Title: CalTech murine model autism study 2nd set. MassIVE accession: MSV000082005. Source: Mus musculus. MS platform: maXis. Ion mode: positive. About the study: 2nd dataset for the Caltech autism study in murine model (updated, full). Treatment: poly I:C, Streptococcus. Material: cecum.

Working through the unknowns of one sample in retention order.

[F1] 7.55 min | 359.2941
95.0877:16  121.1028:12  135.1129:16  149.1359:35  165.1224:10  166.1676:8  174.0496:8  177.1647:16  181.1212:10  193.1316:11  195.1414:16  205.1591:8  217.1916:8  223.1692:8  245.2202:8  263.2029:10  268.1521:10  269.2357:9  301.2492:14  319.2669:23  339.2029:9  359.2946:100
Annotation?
Tentative composition C24H39O2+. Much of the strong signal is not assigned to this ion.

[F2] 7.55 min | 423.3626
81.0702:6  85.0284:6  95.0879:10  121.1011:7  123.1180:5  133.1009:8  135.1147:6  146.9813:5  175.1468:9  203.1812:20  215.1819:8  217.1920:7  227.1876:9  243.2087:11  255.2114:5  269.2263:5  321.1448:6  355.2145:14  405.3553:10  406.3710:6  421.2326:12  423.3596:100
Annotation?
The ion is C30H47O+.

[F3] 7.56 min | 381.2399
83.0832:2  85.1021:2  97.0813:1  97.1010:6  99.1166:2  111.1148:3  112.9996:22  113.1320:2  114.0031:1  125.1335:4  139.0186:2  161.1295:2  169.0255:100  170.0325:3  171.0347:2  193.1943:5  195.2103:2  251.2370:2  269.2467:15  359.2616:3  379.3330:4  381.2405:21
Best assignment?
Tentative composition C18H38O6P+. A better scan would help confirm this. Estimated probability 0.72.
Assigned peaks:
  97.1010 C7H13+
  112.9996 CH6O4P+
  125.1335 C9H17+
  169.0255 C4H10O5P+
  193.1943 C14H25+
  269.2467 C17H33O2+
  381.2405 C18H38O6P+ precursor

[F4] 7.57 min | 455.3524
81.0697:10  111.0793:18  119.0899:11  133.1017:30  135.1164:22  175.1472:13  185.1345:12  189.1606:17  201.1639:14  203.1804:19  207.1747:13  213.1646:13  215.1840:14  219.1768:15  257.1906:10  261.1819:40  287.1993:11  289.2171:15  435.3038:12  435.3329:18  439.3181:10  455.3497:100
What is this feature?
The ion is C30H47O3+.

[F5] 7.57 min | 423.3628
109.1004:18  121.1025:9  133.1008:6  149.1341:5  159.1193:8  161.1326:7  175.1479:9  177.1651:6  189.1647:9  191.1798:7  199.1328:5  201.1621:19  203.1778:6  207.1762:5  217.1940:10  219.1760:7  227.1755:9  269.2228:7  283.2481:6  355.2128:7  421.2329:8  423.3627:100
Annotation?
The ion is C30H47O+.

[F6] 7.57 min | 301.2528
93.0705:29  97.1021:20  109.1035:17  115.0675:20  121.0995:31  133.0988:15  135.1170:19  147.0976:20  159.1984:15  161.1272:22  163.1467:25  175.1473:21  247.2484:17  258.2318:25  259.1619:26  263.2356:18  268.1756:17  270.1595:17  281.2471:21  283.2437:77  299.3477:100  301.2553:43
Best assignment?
Tentative composition C21H33O+. Much of the strong signal is not assigned to this ion.

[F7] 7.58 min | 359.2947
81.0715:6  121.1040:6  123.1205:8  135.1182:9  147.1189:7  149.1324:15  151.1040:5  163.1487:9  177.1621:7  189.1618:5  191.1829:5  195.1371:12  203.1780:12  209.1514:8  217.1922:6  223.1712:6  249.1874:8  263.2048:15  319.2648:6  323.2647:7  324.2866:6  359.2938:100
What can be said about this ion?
The ion is C24H39O2+.

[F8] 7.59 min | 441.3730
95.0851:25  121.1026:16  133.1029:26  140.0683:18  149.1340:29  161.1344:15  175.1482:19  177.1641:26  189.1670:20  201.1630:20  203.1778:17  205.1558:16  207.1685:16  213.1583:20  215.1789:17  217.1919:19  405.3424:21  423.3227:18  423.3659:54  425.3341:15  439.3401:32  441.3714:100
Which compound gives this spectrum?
The ion is C30H49O2+.
